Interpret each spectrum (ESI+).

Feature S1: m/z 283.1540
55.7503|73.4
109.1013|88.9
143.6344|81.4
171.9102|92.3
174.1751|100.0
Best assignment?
Tentative composition C15H23O5+. This ion alone may not settle the call. Much of the strong signal is not assigned to this ion. The spectrum may be mixed. RT = 609 s CE 30.

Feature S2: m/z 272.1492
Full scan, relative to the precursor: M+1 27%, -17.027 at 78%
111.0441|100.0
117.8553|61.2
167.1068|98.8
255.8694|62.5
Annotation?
Tentative composition C13H22NO5+. A better scan would help confirm this. Estimated probability 0.81. RT = 607 s CE 30.
Peak assignments: 111.0441 C6H7O2+; 167.1068 C10H15O2+

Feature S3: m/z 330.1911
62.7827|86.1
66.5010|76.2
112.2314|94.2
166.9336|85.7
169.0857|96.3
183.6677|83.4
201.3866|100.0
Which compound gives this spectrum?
Tentative composition C16H28NO6+. A better scan would help confirm this. Much of the strong signal is not assigned to this ion. The spectrum may be mixed. RT = 604 s CE 30.

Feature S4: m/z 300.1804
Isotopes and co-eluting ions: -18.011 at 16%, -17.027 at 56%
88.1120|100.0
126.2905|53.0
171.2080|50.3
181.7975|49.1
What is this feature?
Tentative composition C15H26NO5+. Much of the strong signal is not assigned to this ion. RT = 609 s CE 30.

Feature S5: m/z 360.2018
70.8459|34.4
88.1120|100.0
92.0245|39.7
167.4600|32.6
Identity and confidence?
Tentative composition C17H30NO7+. This ion alone may not settle the call. Estimated probability 0.82. The spectrum may be mixed. RT = 604 s CE 30.
Peak assignments: 88.1120 C5H14N+; 92.0245 C6H4O+•

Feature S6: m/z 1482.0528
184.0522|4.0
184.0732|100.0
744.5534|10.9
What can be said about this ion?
Tentative composition C80H152N2NaO16P2+. RT = 604 s CE 30.

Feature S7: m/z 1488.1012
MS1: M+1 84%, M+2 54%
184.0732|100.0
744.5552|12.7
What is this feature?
Tentative composition C82H157N2O16P2+. RT = 606 s CE 30.
Peak assignments: 184.0732 C5H15NO4P+

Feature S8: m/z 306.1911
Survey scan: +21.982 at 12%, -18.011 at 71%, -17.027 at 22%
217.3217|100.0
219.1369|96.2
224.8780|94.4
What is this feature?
Tentative composition C14H28NO6+. This ion alone may not settle the call. Much of the strong signal is not assigned to this ion. RT = 607 s CE 30.

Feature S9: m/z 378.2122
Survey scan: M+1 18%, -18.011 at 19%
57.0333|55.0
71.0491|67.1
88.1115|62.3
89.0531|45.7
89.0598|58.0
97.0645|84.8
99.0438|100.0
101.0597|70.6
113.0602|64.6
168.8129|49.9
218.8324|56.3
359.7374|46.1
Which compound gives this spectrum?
Tentative composition C17H32NO8+. Estimated probability 0.68. RT = 607 s CE 30.
Peak assignments: 57.0333 C3H5O+; 71.0491 C4H7O+; 88.1115 C5H14N+; 89.0598 C4H9O2+; 97.0645 C6H9O+; 99.0438 C5H7O2+; 101.0597 C5H9O2+; 113.0602 C6H9O2+

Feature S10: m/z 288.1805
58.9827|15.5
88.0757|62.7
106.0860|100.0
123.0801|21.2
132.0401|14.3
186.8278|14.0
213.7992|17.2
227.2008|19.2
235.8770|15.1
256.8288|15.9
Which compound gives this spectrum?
Ion formula C14H26NO5+; adduct and structure open. A better scan would help confirm this. Estimated probability 0.96. The spectrum may be mixed. RT = 609 s CE 30.
Peak assignments: 88.0757 C4H10NO+; 106.0860 C4H12NO2+; 123.0801 C8H11O+

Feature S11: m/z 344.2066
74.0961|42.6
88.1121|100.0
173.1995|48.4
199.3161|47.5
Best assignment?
Tentative composition C17H30NO6+. This ion alone may not settle the call. Estimated probability 0.73. The spectrum may be mixed. RT = 606 s CE 30.
Peak assignments: 74.0961 C4H12N+; 88.1121 C5H14N+

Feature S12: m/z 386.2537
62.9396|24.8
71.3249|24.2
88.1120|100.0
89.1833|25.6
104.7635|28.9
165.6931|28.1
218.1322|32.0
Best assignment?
Tentative composition C20H36NO6+. A better scan would help confirm this. Much of the strong signal is not assigned to this ion. The spectrum may be mixed. RT = 607 s CE 30.

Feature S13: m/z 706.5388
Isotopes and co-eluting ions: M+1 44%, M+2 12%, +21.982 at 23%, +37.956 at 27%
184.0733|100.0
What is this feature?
Probably PC 30:0, C38H76NO8P, as [M+H]+. Estimated probability 0.72. RT = 606 s CE 30.
Peak assignments: 184.0733 C5H15NO4P+

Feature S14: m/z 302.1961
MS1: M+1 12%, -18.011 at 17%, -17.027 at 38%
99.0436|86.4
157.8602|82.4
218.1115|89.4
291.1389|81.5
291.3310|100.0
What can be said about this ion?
Tentative composition C15H28NO5+. A better scan would help confirm this. Much of the strong signal is not assigned to this ion. RT = 607 s CE 30.

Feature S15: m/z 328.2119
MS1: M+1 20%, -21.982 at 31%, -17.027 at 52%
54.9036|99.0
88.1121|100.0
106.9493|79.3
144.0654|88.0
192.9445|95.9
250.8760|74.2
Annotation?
Tentative composition C17H30NO5+. This ion alone may not settle the call. Much of the strong signal is not assigned to this ion. RT = 604 s CE 30.

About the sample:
Organism: Caenorhabditis elegans
Acquired on: Thermo Orbitrap ID-X Tribrid
Genotype: osm-8(dr170) mutant
Time: day 1 adult
Method: positive mode lipidomics, C18
Material: whole worms (day 1 adults)
Medium: NGM plates with OP50, 51 mM NaCl
Sample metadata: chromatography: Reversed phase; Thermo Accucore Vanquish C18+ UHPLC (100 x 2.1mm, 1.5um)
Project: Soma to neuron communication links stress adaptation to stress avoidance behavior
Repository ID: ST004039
